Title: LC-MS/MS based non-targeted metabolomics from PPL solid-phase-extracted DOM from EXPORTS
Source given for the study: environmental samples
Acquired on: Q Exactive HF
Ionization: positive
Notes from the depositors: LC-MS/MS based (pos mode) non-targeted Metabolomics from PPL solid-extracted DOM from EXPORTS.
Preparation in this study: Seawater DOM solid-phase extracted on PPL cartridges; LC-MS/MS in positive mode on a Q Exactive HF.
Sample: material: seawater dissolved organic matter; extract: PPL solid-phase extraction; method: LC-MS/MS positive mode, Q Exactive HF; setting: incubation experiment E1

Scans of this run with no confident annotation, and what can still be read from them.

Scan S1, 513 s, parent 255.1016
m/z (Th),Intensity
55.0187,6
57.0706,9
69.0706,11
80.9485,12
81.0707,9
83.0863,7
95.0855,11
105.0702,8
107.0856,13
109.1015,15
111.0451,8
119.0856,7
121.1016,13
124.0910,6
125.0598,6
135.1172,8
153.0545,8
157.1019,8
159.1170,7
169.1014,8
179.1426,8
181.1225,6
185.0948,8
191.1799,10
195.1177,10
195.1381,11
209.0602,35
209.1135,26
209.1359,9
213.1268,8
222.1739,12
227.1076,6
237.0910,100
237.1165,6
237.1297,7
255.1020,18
Ion C16H15O3+, likely [M+H]+ of C16H14O3; structure open.
Assigned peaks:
  255.1020 precursor
  237.0910 C16H13O2+ (H2O lost)
  227.1076 C15H15O2+ (CO lost)
  209.0602 C14H9O2+ (C2H6O lost)
  169.1014 C13H13+ (C3H2O3 lost)
  157.1019 C12H13+ (C4H2O3 lost)
  153.0545 C8H9O3+
  125.0598 C7H9O2+
  119.0856 C9H11+
  111.0451 C6H7O2+
  107.0856 C8H11+
  105.0702 C8H9+
  81.0707 C6H9+
  69.0706 C5H9+
  57.0706 C4H9+
  55.0187 C3H3O+

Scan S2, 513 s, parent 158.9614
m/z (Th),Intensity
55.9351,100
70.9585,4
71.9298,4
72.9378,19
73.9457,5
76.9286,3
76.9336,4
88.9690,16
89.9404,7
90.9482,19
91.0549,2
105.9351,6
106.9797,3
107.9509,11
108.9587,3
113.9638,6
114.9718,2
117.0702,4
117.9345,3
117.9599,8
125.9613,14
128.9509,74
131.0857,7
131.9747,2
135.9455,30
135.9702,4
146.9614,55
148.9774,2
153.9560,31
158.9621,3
Likely inorganic or metal-containing ion.

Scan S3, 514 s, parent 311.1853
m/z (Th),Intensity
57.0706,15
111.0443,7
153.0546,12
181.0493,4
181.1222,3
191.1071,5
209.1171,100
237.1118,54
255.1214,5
Ion C17H27O5+, likely [M+H]+ of C17H26O5; structure open.
Assigned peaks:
  209.1171 C12H17O3+
  191.1071 C12H15O2+
  181.0493 C9H9O4+
  153.0546 C8H9O3+
  111.0443 C6H7O2+
  57.0706 C4H9+

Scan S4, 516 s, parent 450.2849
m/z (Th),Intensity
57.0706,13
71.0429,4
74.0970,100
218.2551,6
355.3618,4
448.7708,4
Tentative composition C25H40NO6+. A better scan would help confirm this.
Assigned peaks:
  57.0706 C4H9+

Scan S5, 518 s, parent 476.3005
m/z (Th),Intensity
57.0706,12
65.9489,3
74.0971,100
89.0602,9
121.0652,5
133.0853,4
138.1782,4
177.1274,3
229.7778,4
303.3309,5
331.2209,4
Tentative composition C27H42NO6+. A better scan would help confirm this.
Assigned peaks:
  121.0652 C8H9O+
  57.0706 C4H9+

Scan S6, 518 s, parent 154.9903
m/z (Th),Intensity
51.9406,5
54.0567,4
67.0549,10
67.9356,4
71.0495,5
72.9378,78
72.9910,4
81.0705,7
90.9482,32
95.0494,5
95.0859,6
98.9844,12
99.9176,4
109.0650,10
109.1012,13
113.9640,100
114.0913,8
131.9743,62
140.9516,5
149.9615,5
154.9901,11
Likely inorganic or metal-containing ion.

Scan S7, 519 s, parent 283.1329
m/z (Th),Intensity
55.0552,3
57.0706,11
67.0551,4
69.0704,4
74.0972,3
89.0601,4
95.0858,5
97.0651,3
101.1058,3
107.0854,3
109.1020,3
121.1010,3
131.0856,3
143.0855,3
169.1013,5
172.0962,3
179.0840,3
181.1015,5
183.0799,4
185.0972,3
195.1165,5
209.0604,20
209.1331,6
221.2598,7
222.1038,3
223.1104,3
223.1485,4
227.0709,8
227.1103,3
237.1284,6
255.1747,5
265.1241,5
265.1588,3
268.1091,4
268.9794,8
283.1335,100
Ion C18H19O3+, likely [M+H]+ of C18H18O3; structure open.
Assigned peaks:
  283.1335 precursor
  265.1241 C18H17O2+ (H2O lost)
  237.1284 C17H17O+ (CH2O2 lost)
  227.0709 C14H11O3+ (C4H8 lost)
  222.1038 C16H14O+•
  209.1331 C16H17+ (C2H2O3 lost)
  209.0604 C14H9O2+ (C4H10O lost)
  195.1165 C15H15+ (C3H4O3 lost)
  185.0972 C13H13O+ (C5H6O2 lost)
  181.1015 C14H13+
  169.1013 C13H13+
  143.0855 C11H11+
  131.0856 C10H11+
  121.1010 C9H13+
  109.1020 C8H13+
  107.0854 C8H11+
  97.0651 C6H9O+
  95.0858 C7H11+
  69.0704 C5H9+
  67.0551 C5H7+
  57.0706 C4H9+
  55.0552 C4H7+

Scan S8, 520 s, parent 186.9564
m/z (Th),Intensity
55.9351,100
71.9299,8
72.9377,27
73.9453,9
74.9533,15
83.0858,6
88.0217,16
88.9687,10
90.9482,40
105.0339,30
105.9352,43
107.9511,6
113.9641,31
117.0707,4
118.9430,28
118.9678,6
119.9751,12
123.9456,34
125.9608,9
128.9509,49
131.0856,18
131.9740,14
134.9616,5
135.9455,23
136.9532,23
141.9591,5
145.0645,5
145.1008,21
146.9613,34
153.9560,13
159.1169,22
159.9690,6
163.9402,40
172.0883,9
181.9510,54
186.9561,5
Likely inorganic or metal-containing ion.

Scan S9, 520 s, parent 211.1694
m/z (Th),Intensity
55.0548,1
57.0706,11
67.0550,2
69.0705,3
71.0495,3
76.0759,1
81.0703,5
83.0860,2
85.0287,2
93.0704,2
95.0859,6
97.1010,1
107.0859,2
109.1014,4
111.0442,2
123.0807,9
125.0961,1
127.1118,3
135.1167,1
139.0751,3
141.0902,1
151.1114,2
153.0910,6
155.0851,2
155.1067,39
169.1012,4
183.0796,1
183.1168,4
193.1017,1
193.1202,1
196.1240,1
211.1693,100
Ion C13H23O2+, likely [M+H]+ of C13H22O2; structure open.
Assigned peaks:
  211.1693 precursor
  155.1067 C9H15O2+ (C4H8 lost)
  153.0910 C9H13O2+ (C4H10 lost)
  151.1114 C10H15O+ (C3H8O lost)
  139.0751 C8H11O2+ (C5H12 lost)
  127.1118 C8H15O+ (C5H8O lost)
  123.0807 C8H11O+ (C5H12O lost)
  111.0442 C6H7O2+
  109.1014 C8H13+
  107.0859 C8H11+
  95.0859 C7H11+
  93.0704 C7H9+
  85.0287 C4H5O2+
  83.0860 C6H11+
  81.0703 C6H9+
  71.0495 C4H7O+
  69.0705 C5H9+
  67.0550 C5H7+
  57.0706 C4H9+

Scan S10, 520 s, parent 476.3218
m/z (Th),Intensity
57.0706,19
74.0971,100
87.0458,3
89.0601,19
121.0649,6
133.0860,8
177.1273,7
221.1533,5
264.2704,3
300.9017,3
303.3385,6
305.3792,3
Tentative composition C24H46NO8+. This spectrum alone may not be enough to confirm it.
Assigned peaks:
  177.1273 C12H17O+
  133.0860 C6H13O3+
  121.0649 C8H9O+
  89.0601 C4H9O2+
  57.0706 C4H9+

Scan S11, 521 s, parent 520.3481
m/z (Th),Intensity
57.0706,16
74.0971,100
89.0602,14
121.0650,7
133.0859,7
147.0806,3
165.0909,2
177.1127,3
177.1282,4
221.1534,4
Tentative composition C26H50NO9+.
Assigned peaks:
  177.1282 C12H17O+
  133.0859 C6H13O3+
  121.0650 C8H9O+
  89.0602 C4H9O2+
  57.0706 C4H9+

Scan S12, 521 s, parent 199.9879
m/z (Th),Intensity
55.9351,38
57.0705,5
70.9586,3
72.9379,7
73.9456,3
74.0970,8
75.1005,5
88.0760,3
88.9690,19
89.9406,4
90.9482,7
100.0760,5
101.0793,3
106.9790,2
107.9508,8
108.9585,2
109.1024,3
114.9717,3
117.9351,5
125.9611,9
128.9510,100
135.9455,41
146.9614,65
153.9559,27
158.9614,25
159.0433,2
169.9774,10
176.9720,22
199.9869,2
Likely inorganic or metal-containing ion.

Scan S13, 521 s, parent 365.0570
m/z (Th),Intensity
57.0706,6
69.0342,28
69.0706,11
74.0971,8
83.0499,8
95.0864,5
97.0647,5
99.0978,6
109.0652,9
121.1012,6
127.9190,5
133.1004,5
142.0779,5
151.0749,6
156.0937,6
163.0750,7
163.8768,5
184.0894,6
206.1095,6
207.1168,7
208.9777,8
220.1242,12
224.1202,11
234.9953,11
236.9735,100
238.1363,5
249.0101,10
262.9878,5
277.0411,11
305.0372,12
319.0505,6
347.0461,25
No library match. Formula: undetermined. Neutral losses: C2H4O2 to 305.0372. By mass alone: 121.1012 C9H13+, 109.0652 C7H9O+, 97.0647 C6H9O+, 74.0971 C4H12N+, 69.0706 C5H9+, 69.0342 C4H5O+.

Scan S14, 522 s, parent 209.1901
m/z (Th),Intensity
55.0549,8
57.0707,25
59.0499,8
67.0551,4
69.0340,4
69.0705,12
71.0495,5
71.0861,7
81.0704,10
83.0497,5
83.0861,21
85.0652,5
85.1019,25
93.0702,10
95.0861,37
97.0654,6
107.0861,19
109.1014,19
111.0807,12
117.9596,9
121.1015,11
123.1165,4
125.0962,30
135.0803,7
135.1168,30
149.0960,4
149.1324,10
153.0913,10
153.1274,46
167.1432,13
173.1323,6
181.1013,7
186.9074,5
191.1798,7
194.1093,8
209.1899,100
Composition C14H25O+; not identified further.
Chance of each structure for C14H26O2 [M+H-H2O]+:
  2,4,7,9-Tetramethyl-5-decyne-4,7-diol, CC(C)CC(C)(O)C#CC(C)(O)CC(C)C 30%
  not listed 70%
Assigned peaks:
  209.1899 precursor
  191.1798 C14H23+ (H2O lost)
  167.1432 C11H19O+ (C3H6 lost)
  153.1274 C10H17O+ (C4H8 lost)
  149.1324 C11H17+ (C3H8O lost)
  135.1168 C10H15+ (C4H10O lost)
  125.0962 C8H13O+ (C6H12 lost)
  123.1165 C9H15+ (C5H10O lost)
  121.1015 C9H13+ (C5H12O lost)
  111.0807 C7H11O+ (C7H14 lost)
  109.1014 C8H13+
  107.0861 C8H11+
  97.0654 C6H9O+
  95.0861 C7H11+
  93.0702 C7H9+
  85.1019 C6H13+
  85.0652 C5H9O+
  83.0861 C6H11+
  83.0497 C5H7O+
  81.0704 C6H9+
  71.0861 C5H11+
  71.0495 C4H7O+
  69.0705 C5H9+
  69.0340 C4H5O+
  67.0551 C5H7+
  59.0499 C3H7O+
  57.0707 C4H9+
  55.0549 C4H7+

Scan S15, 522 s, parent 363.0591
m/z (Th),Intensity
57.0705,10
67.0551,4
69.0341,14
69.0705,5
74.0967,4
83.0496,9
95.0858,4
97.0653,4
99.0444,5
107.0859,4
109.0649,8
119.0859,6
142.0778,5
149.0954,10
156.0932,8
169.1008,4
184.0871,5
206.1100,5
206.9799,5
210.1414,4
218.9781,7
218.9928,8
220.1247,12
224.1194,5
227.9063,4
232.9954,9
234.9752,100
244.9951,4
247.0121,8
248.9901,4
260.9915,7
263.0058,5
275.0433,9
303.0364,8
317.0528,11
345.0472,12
Ion C18H20BrO3+, likely [M+H]+ of C18H19BrO3; structure open.
Assigned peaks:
  275.0433 C15H16Br+ (C3H4O3 lost)
  260.9915 C13H10BrO+
  247.0121 C13H12Br+
  234.9752 C11H8BrO+
  220.1247 C17H16+•
  169.1008 C13H13+
  119.0859 C9H11+
  109.0649 C7H9O+
  107.0859 C8H11+
  99.0444 C5H7O2+
  95.0858 C7H11+
  83.0496 C5H7O+
  69.0705 C5H9+
  69.0341 C4H5O+
  57.0705 C4H9+

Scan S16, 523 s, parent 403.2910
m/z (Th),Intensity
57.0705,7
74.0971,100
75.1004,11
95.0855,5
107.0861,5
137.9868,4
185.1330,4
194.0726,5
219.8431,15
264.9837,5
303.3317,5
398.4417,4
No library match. Formula: undetermined. By mass alone: 107.0861 C8H11+, 74.0971 C4H12N+, 57.0705 C4H9+.
